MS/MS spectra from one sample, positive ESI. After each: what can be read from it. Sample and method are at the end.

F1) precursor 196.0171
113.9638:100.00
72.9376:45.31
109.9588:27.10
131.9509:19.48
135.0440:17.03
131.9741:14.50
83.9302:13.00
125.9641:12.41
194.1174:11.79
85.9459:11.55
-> Reads as inorganic or metal-containing ion. Estimated probability 0.80. Retention 378 s.

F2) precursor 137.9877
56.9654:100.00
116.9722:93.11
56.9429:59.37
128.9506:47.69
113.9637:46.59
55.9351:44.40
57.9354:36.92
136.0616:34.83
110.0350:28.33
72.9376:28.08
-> Reads as inorganic or metal-containing ion. This scan alone may not settle the call. Estimated probability 0.78. Retention 378 s.

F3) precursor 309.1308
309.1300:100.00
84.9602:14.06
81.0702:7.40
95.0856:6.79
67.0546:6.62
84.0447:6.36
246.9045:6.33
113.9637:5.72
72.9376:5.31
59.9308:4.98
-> Best ion formula, uncertain: C12H17N6O4+. This ion alone may not settle the call. Retention 379 s.

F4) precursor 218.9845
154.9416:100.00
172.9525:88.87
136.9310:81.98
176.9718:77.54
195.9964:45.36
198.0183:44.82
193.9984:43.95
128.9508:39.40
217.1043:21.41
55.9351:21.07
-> Reads as inorganic or metal-containing ion. This scan alone may not settle the call. Estimated probability 0.78. Retention 379 s.

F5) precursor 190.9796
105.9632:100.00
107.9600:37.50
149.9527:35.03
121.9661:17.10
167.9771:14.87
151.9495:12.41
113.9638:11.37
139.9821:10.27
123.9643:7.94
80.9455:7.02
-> Reads as inorganic or metal-containing ion. Estimated probability 0.80. Retention 380 s.

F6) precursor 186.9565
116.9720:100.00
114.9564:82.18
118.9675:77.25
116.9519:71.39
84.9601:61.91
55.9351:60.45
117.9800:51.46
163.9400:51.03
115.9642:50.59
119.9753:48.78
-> Reads as inorganic or metal-containing ion. Estimated probability 0.80. Retention 380 s.

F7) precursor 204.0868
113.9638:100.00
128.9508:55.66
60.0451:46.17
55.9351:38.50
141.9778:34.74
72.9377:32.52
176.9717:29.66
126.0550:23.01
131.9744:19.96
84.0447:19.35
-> Best ion formula, uncertain: C8H14NO5+. This scan alone may not settle the call. Some main peaks are unassigned, so the spectrum may be mixed. Retention 380 s.

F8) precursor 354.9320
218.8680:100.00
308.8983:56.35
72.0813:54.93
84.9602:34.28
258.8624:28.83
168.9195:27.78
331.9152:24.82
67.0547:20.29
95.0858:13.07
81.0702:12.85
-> Reads as inorganic or metal-containing ion. This scan alone may not settle the call. Estimated probability 0.78. Retention 381 s.

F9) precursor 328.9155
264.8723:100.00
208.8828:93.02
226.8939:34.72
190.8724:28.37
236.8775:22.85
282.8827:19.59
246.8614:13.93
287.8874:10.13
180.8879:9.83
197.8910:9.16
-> Reads as inorganic or metal-containing ion. Estimated probability 0.80. Retention 381 s.

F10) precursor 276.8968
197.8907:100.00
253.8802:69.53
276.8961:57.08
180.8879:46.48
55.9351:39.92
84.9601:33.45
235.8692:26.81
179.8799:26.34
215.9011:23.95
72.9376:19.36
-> Reads as inorganic or metal-containing ion. Estimated probability 0.80. Retention 381 s.

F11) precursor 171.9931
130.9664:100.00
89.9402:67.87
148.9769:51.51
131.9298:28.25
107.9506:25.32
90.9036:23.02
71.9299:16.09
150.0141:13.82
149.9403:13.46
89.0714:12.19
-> Reads as inorganic or metal-containing ion. Estimated probability 0.80. Retention 382 s.

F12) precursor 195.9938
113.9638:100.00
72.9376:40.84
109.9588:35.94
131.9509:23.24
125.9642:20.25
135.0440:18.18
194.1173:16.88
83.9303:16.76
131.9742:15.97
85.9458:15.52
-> Reads as inorganic or metal-containing ion. Estimated probability 0.80. Retention 382 s.

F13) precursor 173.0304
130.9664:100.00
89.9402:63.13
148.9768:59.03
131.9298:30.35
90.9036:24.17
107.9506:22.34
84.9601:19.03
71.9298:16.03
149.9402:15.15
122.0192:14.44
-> Reads as inorganic or metal-containing ion. Estimated probability 0.80. Retention 382 s.

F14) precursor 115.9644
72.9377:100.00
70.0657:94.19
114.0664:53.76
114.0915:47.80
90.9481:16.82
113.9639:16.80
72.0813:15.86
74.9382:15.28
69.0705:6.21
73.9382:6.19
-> Reads as inorganic or metal-containing ion. This scan alone may not settle the call. Estimated probability 0.74. Retention 382 s.

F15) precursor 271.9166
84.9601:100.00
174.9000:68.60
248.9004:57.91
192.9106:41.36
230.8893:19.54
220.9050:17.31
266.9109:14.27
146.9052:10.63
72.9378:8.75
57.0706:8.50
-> Reads as inorganic or metal-containing ion. Estimated probability 0.80. Retention 383 s.

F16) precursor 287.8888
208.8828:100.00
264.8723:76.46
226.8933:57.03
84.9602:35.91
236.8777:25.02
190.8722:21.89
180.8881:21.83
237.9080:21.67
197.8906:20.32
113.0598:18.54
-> Reads as inorganic or metal-containing ion. Estimated probability 0.80. Retention 383 s.

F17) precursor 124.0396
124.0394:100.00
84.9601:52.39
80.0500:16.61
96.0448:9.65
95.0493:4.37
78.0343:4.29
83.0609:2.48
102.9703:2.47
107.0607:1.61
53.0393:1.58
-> The ion is C6H6NO2+. Retention 383 s.

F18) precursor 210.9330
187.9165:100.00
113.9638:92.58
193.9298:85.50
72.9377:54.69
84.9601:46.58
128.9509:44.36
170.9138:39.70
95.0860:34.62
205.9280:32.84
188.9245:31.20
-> Reads as inorganic or metal-containing ion. Estimated probability 0.80. Retention 383 s.

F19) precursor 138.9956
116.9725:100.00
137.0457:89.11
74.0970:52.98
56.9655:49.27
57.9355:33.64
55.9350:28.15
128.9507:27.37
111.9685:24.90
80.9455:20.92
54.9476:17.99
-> Reads as inorganic or metal-containing ion. This scan alone may not settle the call. Estimated probability 0.78. Retention 385 s.

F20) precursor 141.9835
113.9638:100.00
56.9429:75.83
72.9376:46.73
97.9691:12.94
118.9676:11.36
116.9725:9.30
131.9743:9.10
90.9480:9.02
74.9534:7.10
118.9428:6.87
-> Reads as inorganic or metal-containing ion. Estimated probability 0.80. Retention 385 s.

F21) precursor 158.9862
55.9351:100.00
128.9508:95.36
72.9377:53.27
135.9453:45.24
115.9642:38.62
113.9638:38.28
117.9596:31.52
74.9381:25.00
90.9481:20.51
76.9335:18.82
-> Reads as inorganic or metal-containing ion. Estimated probability 0.80. Retention 386 s.

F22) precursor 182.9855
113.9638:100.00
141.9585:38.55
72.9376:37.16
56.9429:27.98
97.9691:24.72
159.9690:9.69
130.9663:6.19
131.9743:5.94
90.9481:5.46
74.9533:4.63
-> Reads as inorganic or metal-containing ion. Estimated probability 0.80. Retention 386 s.

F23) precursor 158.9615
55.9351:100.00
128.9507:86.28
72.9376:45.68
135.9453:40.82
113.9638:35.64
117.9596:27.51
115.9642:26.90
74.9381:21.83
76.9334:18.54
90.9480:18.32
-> Reads as inorganic or metal-containing ion. Estimated probability 0.80. Retention 387 s.

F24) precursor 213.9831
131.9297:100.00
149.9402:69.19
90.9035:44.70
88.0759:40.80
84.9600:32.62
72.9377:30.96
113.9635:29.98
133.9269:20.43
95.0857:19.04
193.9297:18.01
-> Reads as inorganic or metal-containing ion. This scan alone may not settle the call. Estimated probability 0.78. Retention 387 s.

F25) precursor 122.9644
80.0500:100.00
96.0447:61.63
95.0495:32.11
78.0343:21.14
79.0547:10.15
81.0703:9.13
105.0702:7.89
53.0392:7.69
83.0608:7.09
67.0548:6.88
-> No formula scored well. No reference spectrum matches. Retention 388 s.

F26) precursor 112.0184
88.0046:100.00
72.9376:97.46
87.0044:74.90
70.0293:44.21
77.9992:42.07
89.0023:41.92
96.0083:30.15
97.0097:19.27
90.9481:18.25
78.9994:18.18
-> No formula scored well. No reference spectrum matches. Retention 388 s.

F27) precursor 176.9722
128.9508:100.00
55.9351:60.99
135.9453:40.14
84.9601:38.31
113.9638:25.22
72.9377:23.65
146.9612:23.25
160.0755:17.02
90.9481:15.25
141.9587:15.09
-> Reads as inorganic or metal-containing ion. Estimated probability 0.80. Retention 389 s.

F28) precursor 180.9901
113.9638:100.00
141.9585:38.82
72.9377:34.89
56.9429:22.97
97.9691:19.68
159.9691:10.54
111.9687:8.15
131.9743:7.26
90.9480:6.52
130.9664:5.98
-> Reads as inorganic or metal-containing ion. Estimated probability 0.80. Retention 389 s.

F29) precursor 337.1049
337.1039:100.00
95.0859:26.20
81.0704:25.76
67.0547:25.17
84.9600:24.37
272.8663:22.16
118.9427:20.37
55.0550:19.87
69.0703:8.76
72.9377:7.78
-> Likely formula C18H18O5 ([M+Na]+, ion C18H18NaO5+). This scan alone may not settle the call. Estimated probability 0.72. Retention 389 s.
Peak formulas, by exact mass: 337.1039 = C18H18NaO5+ precursor | 95.0859 = C7H11+ | 81.0704 = C6H9+ | 69.0703 = C5H9+ | 67.0547 = C5H7+ | 55.0550 = C4H7+

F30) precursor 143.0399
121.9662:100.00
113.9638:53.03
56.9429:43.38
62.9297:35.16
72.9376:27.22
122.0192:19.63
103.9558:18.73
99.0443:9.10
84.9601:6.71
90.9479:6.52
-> Reads as inorganic or metal-containing ion. Estimated probability 0.80. Retention 389 s.

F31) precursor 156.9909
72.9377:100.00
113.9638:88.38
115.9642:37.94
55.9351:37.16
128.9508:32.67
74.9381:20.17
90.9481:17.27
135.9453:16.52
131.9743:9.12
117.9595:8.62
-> Reads as inorganic or metal-containing ion. Estimated probability 0.80. Retention 390 s.

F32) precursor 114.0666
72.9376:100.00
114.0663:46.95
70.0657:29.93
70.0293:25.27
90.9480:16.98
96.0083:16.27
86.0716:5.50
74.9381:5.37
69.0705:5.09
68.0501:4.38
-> Best ion formula, uncertain: C4H8N3O+. Retention 391 s.

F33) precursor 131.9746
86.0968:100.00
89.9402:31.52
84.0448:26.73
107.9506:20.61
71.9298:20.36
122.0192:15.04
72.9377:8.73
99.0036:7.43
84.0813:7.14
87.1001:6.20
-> No formula scored well. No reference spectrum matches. Retention 392 s.

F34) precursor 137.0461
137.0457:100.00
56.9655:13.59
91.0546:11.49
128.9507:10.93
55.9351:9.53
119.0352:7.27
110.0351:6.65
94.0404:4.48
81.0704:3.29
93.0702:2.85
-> The ion is C5H5N4O+. Retention 393 s.

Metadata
Organism or sample type: Mus musculus
Instrument: Q Exactive Plus
Time: 10 days of treatment
Health: acute Chagas disease (T. cruzi infected)
Material: large intestine tissue
Intestine segment position: A
Treatment: vehicle
Data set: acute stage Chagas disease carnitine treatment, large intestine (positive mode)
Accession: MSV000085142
